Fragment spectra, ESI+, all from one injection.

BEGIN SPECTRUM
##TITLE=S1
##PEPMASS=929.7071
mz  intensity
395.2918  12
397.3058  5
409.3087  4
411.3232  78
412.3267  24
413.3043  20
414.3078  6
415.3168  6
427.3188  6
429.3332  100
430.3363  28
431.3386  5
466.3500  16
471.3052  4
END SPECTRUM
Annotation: Ion formula probably C56H97O10+. RT 352 s.

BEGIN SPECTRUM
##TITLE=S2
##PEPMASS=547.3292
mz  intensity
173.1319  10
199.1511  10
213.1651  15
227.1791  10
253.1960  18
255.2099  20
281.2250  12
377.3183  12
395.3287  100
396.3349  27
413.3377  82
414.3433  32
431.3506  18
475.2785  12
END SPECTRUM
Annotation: Likely formula C28H50O8S ([M+H]+, ion C28H51O8S+). Much of the strong signal is not assigned to this ion. RT 315 s.

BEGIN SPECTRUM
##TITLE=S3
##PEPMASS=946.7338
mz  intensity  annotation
411.3239  67  C28H43O2+
412.3275  20
413.3296  4
427.3180  6
429.3341  100  C28H45O3+
430.3377  29
431.3415  6
471.3056  5  C36H39+
482.3812  42  C35H48N+
483.3834  12
485.3232  14  C37H41+
487.3374  83  C37H43+
488.3427  4
499.3396  7
END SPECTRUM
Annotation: Ion formula probably C56H100NO10+. Another ion of the same compound would help confirm this. RT 354 s.

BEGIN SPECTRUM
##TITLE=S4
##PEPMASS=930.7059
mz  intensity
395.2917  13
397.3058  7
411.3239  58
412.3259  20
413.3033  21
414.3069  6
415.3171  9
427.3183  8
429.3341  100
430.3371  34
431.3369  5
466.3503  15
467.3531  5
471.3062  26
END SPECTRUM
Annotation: Ion formula probably C56H97O10+. What was isolated is the M+1 isotope of that ion. RT 351 s.

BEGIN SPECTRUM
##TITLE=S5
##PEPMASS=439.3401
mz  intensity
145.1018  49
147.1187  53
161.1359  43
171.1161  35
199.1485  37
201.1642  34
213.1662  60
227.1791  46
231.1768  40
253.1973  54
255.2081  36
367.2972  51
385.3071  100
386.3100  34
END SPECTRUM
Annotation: Ion formula C26H47O5+; adduct and structure open. RT 293 s.

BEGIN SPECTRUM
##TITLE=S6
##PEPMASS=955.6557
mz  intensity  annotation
351.3042  16
363.3052  11
369.3132  42
370.3165  11
381.3133  100
382.3161  29
387.3241  20
399.3246  88
400.3279  24
417.3340  41  C25H46NaO3+
418.3377  13
449.2710  18
467.2802  49
468.2821  14
END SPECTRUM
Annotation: Ion formula probably C54H92NaO12+. A better scan would help confirm this. RT 304 s.
Ranked candidates for C27H46O6 [2M+Na]+: 4% COCCOC(=O)CCC(C)C1CCC2C3C(O)CC4CC(O)CCC4(C)C3CC(O)C12C | 3% CC(CO)CC=CC(C)C1C(O)C(O)C2C1(C)CCC1C3(C)CCC(O)CC3C(O)CC12O | 3% CC(CCC(=O)OCCCO)C1CCC2C3C(O)CC4CC(O)CCC4(C)C3CC(O)C12C | 90% none of these

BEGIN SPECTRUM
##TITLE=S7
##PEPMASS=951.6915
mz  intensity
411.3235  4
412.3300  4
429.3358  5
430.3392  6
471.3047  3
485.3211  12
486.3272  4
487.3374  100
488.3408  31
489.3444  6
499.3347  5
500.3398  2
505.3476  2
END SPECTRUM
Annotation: Ion formula probably C56H96NaO10+. Another ion of the same compound would help confirm this. RT 355 s.

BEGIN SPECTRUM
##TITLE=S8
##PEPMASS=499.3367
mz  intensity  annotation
145.1042  1
199.1498  2  C15H19+
213.1666  2
253.1974  2  C19H25+
255.2073  3
256.2118  2
317.2381  2
425.3384  12  C27H46NaO2+
426.3430  6
427.3489  3
455.3474  7  C28H48NaO3+
456.3433  1
497.3196  2
499.3378  100  precursor
END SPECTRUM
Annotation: Ion formula probably C29H48NaO5+. A better scan would help confirm this. RT 362 s.

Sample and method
Source given for the study: animalia
MS platform: maXis
Preparation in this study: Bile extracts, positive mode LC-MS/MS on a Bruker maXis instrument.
Method: positive mode LC-MS/MS, maXis
Material: bile
Data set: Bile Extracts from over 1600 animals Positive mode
Tags: Bile Acids, Animals, Bile Salts
